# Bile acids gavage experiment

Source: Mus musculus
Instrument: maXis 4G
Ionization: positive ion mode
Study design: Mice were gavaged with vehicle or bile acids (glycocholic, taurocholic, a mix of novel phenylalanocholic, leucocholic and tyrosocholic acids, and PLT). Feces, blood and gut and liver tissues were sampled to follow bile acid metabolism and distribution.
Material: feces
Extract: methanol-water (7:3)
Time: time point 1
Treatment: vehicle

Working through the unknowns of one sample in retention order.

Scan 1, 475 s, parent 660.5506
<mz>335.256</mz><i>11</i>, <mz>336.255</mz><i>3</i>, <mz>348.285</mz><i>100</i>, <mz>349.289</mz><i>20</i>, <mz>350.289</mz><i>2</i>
Tentative composition C41H74NO5+.

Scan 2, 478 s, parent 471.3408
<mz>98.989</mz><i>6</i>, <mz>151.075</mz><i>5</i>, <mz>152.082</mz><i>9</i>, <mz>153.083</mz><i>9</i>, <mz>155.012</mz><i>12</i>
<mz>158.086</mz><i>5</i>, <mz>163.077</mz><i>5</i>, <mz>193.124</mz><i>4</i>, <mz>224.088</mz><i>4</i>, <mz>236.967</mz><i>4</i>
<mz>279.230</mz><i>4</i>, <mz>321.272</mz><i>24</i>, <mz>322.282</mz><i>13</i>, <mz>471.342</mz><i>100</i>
Tentative composition C28H48NaO4+. This scan alone may not settle the call.

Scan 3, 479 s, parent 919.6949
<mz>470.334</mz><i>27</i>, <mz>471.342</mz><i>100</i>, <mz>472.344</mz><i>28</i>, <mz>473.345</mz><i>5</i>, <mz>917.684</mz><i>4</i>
Tentative composition C56H96NaO8+. (p = 0.79)

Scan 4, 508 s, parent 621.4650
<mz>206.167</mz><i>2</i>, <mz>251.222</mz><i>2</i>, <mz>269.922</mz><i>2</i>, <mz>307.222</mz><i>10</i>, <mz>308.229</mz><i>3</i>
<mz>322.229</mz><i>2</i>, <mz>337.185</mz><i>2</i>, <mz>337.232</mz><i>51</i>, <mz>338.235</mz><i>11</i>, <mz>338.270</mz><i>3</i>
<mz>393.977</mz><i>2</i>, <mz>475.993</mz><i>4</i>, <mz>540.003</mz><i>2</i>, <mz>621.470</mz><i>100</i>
Tentative composition C35H66NaO7+. This scan alone may not settle the call.

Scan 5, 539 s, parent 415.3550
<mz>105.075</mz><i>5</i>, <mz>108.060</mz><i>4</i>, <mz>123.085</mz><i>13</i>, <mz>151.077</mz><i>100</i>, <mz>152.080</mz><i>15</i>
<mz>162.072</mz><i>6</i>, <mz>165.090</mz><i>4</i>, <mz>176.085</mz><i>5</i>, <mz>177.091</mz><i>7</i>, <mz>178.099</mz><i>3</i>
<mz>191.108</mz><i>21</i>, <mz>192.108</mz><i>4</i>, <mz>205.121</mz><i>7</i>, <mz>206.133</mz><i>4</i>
Tentative composition C28H47O2+. This scan alone may not settle the call. Much of the strong signal is not assigned to this ion.

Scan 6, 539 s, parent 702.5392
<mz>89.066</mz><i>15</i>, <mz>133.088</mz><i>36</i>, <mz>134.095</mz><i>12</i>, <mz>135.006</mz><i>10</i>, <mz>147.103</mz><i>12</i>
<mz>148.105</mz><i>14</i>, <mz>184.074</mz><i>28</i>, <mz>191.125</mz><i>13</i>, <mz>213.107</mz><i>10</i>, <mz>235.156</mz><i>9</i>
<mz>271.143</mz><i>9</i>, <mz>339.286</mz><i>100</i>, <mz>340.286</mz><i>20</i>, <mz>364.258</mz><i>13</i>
Main product ions: 340.286 C20H38NO3+, 184.074 C5H15NO4P+, 147.103 C7H15O3+. Tentative composition C39H77NO7P+.

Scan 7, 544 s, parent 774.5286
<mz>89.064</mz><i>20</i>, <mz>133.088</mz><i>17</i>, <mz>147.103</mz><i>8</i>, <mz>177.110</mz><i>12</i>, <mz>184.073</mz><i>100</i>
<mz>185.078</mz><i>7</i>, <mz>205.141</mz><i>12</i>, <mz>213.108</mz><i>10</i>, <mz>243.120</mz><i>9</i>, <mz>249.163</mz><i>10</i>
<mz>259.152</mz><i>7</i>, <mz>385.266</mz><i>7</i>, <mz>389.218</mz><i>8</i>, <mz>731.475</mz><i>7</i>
Tentatively the lipid PS 35:2 (C41H76NO10P, [M+H]+). This scan alone may not settle the call. (p = 0.50)

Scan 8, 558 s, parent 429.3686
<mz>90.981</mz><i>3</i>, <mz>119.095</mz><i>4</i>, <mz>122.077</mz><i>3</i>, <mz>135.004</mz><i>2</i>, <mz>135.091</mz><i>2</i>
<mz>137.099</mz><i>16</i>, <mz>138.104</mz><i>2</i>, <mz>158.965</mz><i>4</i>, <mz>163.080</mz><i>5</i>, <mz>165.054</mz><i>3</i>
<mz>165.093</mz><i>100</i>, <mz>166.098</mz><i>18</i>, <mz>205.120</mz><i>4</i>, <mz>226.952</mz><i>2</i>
Likely formula C29H48O2 ([M+H]+, ion C29H49O2+). Class: Prenol lipids. This scan alone may not settle the call. (p = 0.72).
Structure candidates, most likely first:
Cc1c(C)c2c(c(C)c1O)CCC(C)(C=CCC(C)CCCC(C)CCCC(C)C)O2 as [M+H]+ 0.11
Cc1c(C)c2c(c(C)c1O)CCC(C)(CCCC(C)CCCC(C)CCCC(C)(C)O)O2 as [M+H-H2O]+ 0.06
13-hydroxy-alpha-tocopherol, Cc1c(C)c2c(c(C)c1O)CCC(C)(CCCC(C)CCCC(C)CCCC(C)CO)O2 as [M+H-H2O]+ 0.03
none of these 0.80
